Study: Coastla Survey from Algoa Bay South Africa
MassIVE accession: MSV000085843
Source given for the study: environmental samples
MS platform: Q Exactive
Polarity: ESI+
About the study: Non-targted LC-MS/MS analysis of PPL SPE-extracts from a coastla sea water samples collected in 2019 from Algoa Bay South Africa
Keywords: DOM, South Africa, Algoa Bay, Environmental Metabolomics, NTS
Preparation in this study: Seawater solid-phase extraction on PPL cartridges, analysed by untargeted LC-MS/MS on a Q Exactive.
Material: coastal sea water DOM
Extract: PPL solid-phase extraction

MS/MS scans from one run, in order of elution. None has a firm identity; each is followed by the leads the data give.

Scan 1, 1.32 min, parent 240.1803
big peaks, >30%: m/z 195.123 [C8H19O5+ (loss of C2H7N)],89.060 [C4H9O2+],133.086
small peaks, <10%: m/z 177.112 [C8H17O4+ (loss of C2H9NO)],151.096 [C6H15O4+ (*OCCOCCOCCO)],107.071 [C4H11O3+ (*OCCOCCO)]
Call: [M+NH4]+ of C10H22O5, probably 3,6,9,12-Tetraoxatetradecan-1-ol, CCOCCOCCOCCOCCO.
Possible structures for C10H22O5 [M+NH4]+ (probability): 3,6,9,12-Tetraoxatetradecan-1-ol, CCOCCOCCOCCOCCO: 0.73; not listed: 0.27

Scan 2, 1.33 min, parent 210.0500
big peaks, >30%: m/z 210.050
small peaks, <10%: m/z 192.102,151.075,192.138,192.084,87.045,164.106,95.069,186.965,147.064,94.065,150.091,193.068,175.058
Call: By mass alone: 87.045 C4H7O2+.

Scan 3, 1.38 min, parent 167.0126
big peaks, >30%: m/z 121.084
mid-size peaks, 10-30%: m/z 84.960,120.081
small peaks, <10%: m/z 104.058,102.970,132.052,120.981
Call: Reads as inorganic or metal-containing ion. This scan alone may not settle the call.

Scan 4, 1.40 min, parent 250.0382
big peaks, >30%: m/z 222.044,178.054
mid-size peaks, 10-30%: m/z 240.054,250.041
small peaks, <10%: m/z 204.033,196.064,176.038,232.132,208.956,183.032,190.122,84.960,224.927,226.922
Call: Likely calcium adduct ion: CaC10H12NO4+.

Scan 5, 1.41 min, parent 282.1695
big peaks, >30%: m/z 282.170 [C15H24NO4+ precursor]
mid-size peaks, 10-30%: m/z 120.081 [C8H10N+],88.113 [C5H14N+],254.060,236.050
small peaks, <10%: m/z 84.081 [C5H10N+],136.062,135.080 [C9H11O+],264.160 [C15H22NO3+ (loss of H2O)],265.117,81.034 [C5H5O+],83.050 [C5H7O+],169.058,237.123
Call: Likely formula C15H23NO4 ([M+H]+, ion C15H24NO4+).

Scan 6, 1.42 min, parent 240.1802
big peaks, >30%: m/z 195.123 [C8H19O5+ (loss of C2H7N)],89.060 [C4H9O2+],133.086
small peaks, <10%: m/z 177.112 [C8H17O4+ (loss of C2H9NO)],151.096 [C6H15O4+ (*OCCOCCOCCO)],107.071 [C4H11O3+ (*OCCOCCO)]
Call: [M+NH4]+ of C10H22O5, probably 3,6,9,12-Tetraoxatetradecan-1-ol, CCOCCOCCOCCOCCO.
Possible structures for C10H22O5 [M+NH4]+ (probability): 3,6,9,12-Tetraoxatetradecan-1-ol, CCOCCOCCOCCOCCO: 0.73; not listed: 0.27

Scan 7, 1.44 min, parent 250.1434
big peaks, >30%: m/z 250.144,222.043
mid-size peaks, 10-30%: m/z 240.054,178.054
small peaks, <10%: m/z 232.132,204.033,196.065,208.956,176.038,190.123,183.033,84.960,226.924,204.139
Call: The ion is C14H20NO3+. This scan alone may not settle the call.

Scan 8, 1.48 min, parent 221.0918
big peaks, >30%: m/z 175.087 [C10H11N2O+ (loss of CH2O2)],221.094 [C11H13N2O3+ precursor],158.060 [C10H8NO+ (loss of CH5NO2)]
mid-size peaks, 10-30%: m/z 90.977,130.065 [C9H8N+ (loss of C2H5NO3)]
small peaks, <10%: m/z 157.076 [C10H9N2+ (loss of CH2O2 + H2O)],132.045 [C8H6NO+ (loss of C3H7NO2)],203.082 [C11H11N2O2+ (loss of H2O)],161.096,175.108,204.065 [C11H10NO3+ (loss of NH3)],203.118,179.105,133.101
Call: Tentatively Oxindolylalanine, NC(CC1C(=O)Nc2ccccc21)C(=O)O (C11H12N2O3, [M+H]+).
Possible structures for C11H12N2O3 [M+H]+ (probability): Oxindolylalanine, NC(CC1C(=O)Nc2ccccc21)C(=O)O: 0.61; O=C(O)C1CC2c3ccccc3NOC2N1: 0.04; 2-(3-amino-2-oxo-3,4-dihydro-1H-quinolin-4-yl)acetic acid, NC1C(=O)Nc2ccccc2C1CC(=O)O: 0.04; O=C(O)C1CC2(O)c3ccccc3NC2N1: 0.03; not listed: 0.28

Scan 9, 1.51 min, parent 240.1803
big peaks, >30%: m/z 195.123 [C8H19O5+ (loss of C2H7N)],89.060 [C4H9O2+],133.086
small peaks, <10%: m/z 177.112 [C8H17O4+ (loss of C2H9NO)],151.096 [C6H15O4+ (*OCCOCCOCCO)],107.071 [C4H11O3+ (*OCCOCCO)]
Call: [M+NH4]+ of C10H22O5, probably 3,6,9,12-Tetraoxatetradecan-1-ol, CCOCCOCCOCCOCCO.
Possible structures for C10H22O5 [M+NH4]+ (probability): 3,6,9,12-Tetraoxatetradecan-1-ol, CCOCCOCCOCCOCCO: 0.73; not listed: 0.27

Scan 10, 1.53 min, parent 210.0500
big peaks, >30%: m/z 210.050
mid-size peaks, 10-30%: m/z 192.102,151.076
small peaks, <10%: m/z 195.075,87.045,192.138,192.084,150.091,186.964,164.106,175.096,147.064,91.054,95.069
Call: By mass alone: 87.045 C4H7O2+.

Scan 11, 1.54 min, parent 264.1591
big peaks, >30%: m/z 264.160 [C15H22NO3+ precursor]
small peaks, <10%: m/z 246.149 [C15H20NO2+ (loss of H2O)],246.115,219.114,148.134 [C7H18NO2+],86.097 [C5H12N+],204.103 [C12H14NO2+ (loss of C3H8O)],125.061 [C7H9O2+],162.091 [C10H12NO+],97.065 [C6H9O+],247.109,240.910,133.050,177.103
Call: Likely formula C15H21NO3 ([M+H]+, ion C15H22NO3+).

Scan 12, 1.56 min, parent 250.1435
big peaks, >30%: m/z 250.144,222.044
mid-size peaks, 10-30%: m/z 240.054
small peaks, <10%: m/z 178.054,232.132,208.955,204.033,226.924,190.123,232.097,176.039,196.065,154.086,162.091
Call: Ion formula probably C14H20NO3+.

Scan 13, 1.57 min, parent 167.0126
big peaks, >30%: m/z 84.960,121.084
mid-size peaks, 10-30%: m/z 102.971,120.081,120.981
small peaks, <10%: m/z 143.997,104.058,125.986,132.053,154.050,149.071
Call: Reads as inorganic or metal-containing ion. This scan alone may not settle the call.

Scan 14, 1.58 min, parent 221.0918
big peaks, >30%: m/z 175.087 [C10H11N2O+ (loss of CH2O2)],158.060 [C10H8NO+ (loss of CH5NO2)],221.094 [C11H13N2O3+ precursor]
mid-size peaks, 10-30%: m/z 90.977,130.065 [C9H8N+ (loss of C2H5NO3)]
small peaks, <10%: m/z 157.076 [C10H9N2+ (loss of CH2O2 + H2O)],132.045 [C8H6NO+ (loss of C3H7NO2)],161.096,203.083,204.065 [C11H10NO3+ (loss of NH3)],175.112,179.106,203.122,176.071
Call: Tentatively Oxindolylalanine, NC(CC1C(=O)Nc2ccccc21)C(=O)O (C11H12N2O3, [M+H]+).
Possible structures for C11H12N2O3 [M+H]+ (probability): Oxindolylalanine, NC(CC1C(=O)Nc2ccccc21)C(=O)O: 0.61; O=C(O)C1CC2c3ccccc3NOC2N1: 0.04; 2-(3-amino-2-oxo-3,4-dihydro-1H-quinolin-4-yl)acetic acid, NC1C(=O)Nc2ccccc2C1CC(=O)O: 0.04; O=C(O)C1CC2(O)c3ccccc3NC2N1: 0.03; not listed: 0.28

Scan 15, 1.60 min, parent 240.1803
big peaks, >30%: m/z 195.123 [C8H19O5+ (loss of C2H7N)],89.060 [C4H9O2+],133.086
small peaks, <10%: m/z 177.112 [C8H17O4+ (loss of C2H9NO)],151.096 [C6H15O4+ (*OCCOCCOCCO)],107.071 [C4H11O3+ (*OCCOCCO)]
Call: [M+NH4]+ of C10H22O5, probably 3,6,9,12-Tetraoxatetradecan-1-ol, CCOCCOCCOCCOCCO. Class: Organooxygen compounds.
Possible structures for C10H22O5 [M+NH4]+ (probability): 3,6,9,12-Tetraoxatetradecan-1-ol, CCOCCOCCOCCOCCO: 0.73; not listed: 0.27

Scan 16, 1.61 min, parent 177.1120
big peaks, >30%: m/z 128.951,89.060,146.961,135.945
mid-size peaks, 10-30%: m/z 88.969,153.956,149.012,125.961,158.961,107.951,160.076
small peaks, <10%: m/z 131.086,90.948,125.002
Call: The ion is C8H17O4+. Some main peaks are unassigned, so the spectrum may be mixed.

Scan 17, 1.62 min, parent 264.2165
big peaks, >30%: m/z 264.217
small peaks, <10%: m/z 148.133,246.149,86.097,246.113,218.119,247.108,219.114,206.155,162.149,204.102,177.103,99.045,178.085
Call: By mass alone: 148.133 C7H18NO2+, 86.097 C5H12N+.

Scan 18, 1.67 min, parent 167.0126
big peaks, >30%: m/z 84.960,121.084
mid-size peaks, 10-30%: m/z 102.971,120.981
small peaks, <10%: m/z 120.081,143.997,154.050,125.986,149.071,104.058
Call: Reads as inorganic or metal-containing ion. This scan alone may not settle the call.

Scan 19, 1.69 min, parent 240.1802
big peaks, >30%: m/z 195.123 [C8H19O5+ (loss of C2H7N)],89.060 [C4H9O2+],133.086
small peaks, <10%: m/z 177.112 [C8H17O4+ (loss of C2H9NO)],151.096 [C6H15O4+ (*OCCOCCOCCO)],107.071 [C4H11O3+ (*OCCOCCO)]
Call: [M+NH4]+ of C10H22O5, probably 3,6,9,12-Tetraoxatetradecan-1-ol, CCOCCOCCOCCOCCO. Class: Organooxygen compounds.
Possible structures for C10H22O5 [M+NH4]+ (probability): 3,6,9,12-Tetraoxatetradecan-1-ol, CCOCCOCCOCCOCCO: 0.73; not listed: 0.27

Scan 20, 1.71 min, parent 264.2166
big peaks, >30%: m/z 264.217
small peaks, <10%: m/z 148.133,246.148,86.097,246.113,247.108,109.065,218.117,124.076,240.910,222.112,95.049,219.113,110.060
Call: By mass alone: 148.133 C7H18NO2+, 86.097 C5H12N+.

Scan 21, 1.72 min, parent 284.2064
big peaks, >30%: m/z 239.149 [C10H23O6+ (loss of C2H7N)],89.060 [C4H9O2+],133.086 [C6H13O3+],226.144
mid-size peaks, 10-30%: m/z 267.132,126.067
small peaks, <10%: m/z 177.113,119.086 [C9H11+],266.142,128.071,191.070,249.112,95.050 [C6H7O+],87.044 [C4H7O2+]
Call: Likely formula C12H26O6 ([M+NH4]+, ion C12H30NO6+).

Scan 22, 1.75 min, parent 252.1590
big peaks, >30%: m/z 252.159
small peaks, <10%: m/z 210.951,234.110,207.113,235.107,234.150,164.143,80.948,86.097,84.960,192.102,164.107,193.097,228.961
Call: Ion formula probably C14H22NO3+.

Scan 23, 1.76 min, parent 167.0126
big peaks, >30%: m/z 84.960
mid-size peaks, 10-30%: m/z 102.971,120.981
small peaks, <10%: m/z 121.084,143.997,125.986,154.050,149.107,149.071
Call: Reads as inorganic or metal-containing ion.

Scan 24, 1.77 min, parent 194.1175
big peaks, >30%: m/z 194.117 [C11H16NO2+ precursor],91.055 [C7H7+]
mid-size peaks, 10-30%: m/z 176.107 [C11H14NO+ (loss of H2O)]
small peaks, <10%: m/z 121.089 [C8H11N+•],102.056 [C4H8NO2+ (loss of C7H8)],148.112 [C10H14N+ (loss of CH2O2)],134.060 [C8H8NO+ (loss of C3H8O)],151.087,162.091 [C10H12NO+ (loss of CH4O)],120.081 [C8H10N+ (loss of C3H6O2)],166.086 [C9H12NO2+ (loss of C2H4)],135.044 [C8H7O2+ (loss of C3H9N)],152.070,170.972
Call: Likely formula C11H15NO2 ([M+H]+, ion C11H16NO2+).

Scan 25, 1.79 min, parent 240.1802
big peaks, >30%: m/z 195.123 [C8H19O5+ (loss of C2H7N)],89.060 [C4H9O2+],133.086
small peaks, <10%: m/z 177.112 [C8H17O4+ (loss of C2H9NO)],151.096 [C6H15O4+ (*OCCOCCOCCO)],107.071 [C4H11O3+ (*OCCOCCO)]
Call: [M+NH4]+ of C10H22O5, probably 3,6,9,12-Tetraoxatetradecan-1-ol, CCOCCOCCOCCOCCO.
Possible structures for C10H22O5 [M+NH4]+ (probability): 3,6,9,12-Tetraoxatetradecan-1-ol, CCOCCOCCOCCOCCO: 0.73; not listed: 0.27

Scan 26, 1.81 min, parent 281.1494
big peaks, >30%: m/z 281.150 [C14H21N2O4+ precursor]
mid-size peaks, 10-30%: m/z 245.129 [C14H17N2O2+ (loss of 2 H2O)],263.139 [C14H19N2O3+ (loss of H2O)],136.076 [C8H10NO+]
small peaks, <10%: m/z 182.082 [C9H12NO3+ (loss of C5H9NO)],123.079,264.125 [C14H18NO4+ (loss of NH3)],82.946,203.107 [C13H15O2+ (loss of CH6N2O2)],263.104,165.055 [C9H9O3+],119.086 [C9H11+],157.102 [C12H13+],216.951
Call: The ion is C14H21N2O4+. This scan alone may not settle the call.

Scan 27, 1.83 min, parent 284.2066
big peaks, >30%: m/z 239.149 [C10H23O6+ (loss of C2H7N)],89.060 [C4H9O2+],133.086 [C6H13O3+]
mid-size peaks, 10-30%: m/z 226.144,126.066
small peaks, <10%: m/z 266.176,151.096 [C6H15O4+],177.112,267.137,266.100,249.149,266.131,224.165,240.135
Call: Likely formula C12H26O6 ([M+NH4]+, ion C12H30NO6+). Class: Organooxygen compounds.
Possible structures for C12H26O6 [M+NH4]+ (probability): 3,6,9,12,15-Pentaoxaheptadecan-1-ol, CCOCCOCCOCCOCCOCCO: 0.41; not listed: 0.59

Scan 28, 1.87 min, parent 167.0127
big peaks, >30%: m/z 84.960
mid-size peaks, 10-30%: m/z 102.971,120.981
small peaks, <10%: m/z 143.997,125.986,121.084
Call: Reads as inorganic or metal-containing ion.

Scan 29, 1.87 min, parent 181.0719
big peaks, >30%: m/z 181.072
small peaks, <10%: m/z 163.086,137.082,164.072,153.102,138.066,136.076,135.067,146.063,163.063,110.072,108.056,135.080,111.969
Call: Likely formula C7H8N4O2 ([M+H]+, ion C7H9N4O2+).
